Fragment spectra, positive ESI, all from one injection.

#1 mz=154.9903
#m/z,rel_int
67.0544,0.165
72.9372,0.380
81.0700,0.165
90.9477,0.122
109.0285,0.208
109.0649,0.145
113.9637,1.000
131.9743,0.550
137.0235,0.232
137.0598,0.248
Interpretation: Probably not a sample metabolite as such: iron adduct ion, FeC4H7N2O+. (p = 0.96). RT 0.9 min.

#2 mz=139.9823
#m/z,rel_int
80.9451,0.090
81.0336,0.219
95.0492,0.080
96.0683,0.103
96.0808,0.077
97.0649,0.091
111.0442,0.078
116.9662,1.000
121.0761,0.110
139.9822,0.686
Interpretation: Unassigned. RT 0.9 min.

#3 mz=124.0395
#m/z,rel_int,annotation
79.0543,0.027,
80.0495,0.065,C5H6N+ (CO2 lost)
81.0700,0.028,
82.0652,0.021,
95.0492,0.035,
96.0444,0.079,C5H6NO+ (CO lost)
97.0285,0.025,C5H5O2+ (HCN lost)
97.0649,0.019,
106.0732,0.029,
124.0394,1.000,precursor
Interpretation: Likely nicotinic acid, O=C(O)c1cccnc1 (C6H5NO2, [M+H]+). (p = 0.71). RT 0.9 min.
Ranked candidates for C6H5NO2 [M+H]+: 0.71 nicotinic acid, O=C(O)c1cccnc1 | 0.07 Isonicotinic acid, O=C(O)c1ccncc1 | 0.22 something else

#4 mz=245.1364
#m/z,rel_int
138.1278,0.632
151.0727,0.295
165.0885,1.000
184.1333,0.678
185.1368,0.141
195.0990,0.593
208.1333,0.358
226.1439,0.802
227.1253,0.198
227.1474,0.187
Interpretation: Ion formula probably C8H17N6O3+. This scan alone may not settle the call. RT 0.9 min.

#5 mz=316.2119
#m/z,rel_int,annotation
84.0808,0.023,
85.0648,0.036,C5H9O+
102.0914,0.128,C5H12NO+
115.0390,0.030,C5H7O3+
123.1168,0.057,C9H15+ (C7H15NO5 lost)
159.0652,0.121,C7H11O4+ (C9H19NO lost)
176.0918,0.172,C7H14NO4+ (C9H16O lost)
216.1231,0.617,C10H18NO4+ (C6H12O lost)
217.1265,0.036,
316.2117,1.000,precursor
Interpretation: [M+H]+ of C16H29NO5; best candidate, uncertain: COC(=O)CCC(=O)OCCN1C(C)(C)CC(O)CC1(C)C. (p = 0.65). RT 1.0 min.
Ranked candidates for C16H29NO5 [M+H]+: 0.65 COC(=O)CCC(=O)OCCN1C(C)(C)CC(O)CC1(C)C | 0.06 C=C(CC(=O)OC)OOCCN1C(C)(C)CC(O)CC1(C)C | 0.03 COC(=O)CCC(=O)OCCN1C(C)(C)CCC(O)C1(C)C | 0.26 something else

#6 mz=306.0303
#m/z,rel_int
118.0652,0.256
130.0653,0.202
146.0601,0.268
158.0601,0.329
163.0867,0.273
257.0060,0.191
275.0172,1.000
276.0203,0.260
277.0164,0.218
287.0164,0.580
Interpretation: Unknown. RT 1.0 min.

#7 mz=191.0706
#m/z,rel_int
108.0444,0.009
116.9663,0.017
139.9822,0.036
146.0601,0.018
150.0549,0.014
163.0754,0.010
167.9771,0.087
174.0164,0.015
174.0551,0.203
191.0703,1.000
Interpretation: Ion formula probably C11H11O3+. This scan alone may not settle the call. RT 1.0 min.

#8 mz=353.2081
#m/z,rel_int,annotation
190.1225,0.179,C12H16NO+ (C6H13NO4 lost)
209.1647,0.128,C12H21N2O+ (C6H8O4 lost)
216.1020,0.152,
233.1649,0.335,C14H21N2O+ (C4H8O4 lost)
272.0805,0.126,
274.1439,0.398,C16H20NO3+ (C2H9NO2 lost)
277.1544,0.131,C15H21N2O3+ (C3H8O2 lost)
312.0647,0.088,
335.1970,1.000,C18H27N2O4+ (H2O lost)
353.2082,0.458,precursor
Interpretation: Ion C18H29N2O5+, likely [M+H]+ of C18H28N2O5; structure open. (p = 0.83). RT 1.0 min.

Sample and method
Organism: Alternaria
Instrument: Q Exactive
Preparation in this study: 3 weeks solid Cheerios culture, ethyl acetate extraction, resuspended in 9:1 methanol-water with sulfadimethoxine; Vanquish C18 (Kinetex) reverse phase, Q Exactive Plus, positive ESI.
Extract: ethyl acetate
Method: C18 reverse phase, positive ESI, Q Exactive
Time: 3 weeks
Material: fungal culture extract
Dataset: Chemical and Genetic Fungal Diversity
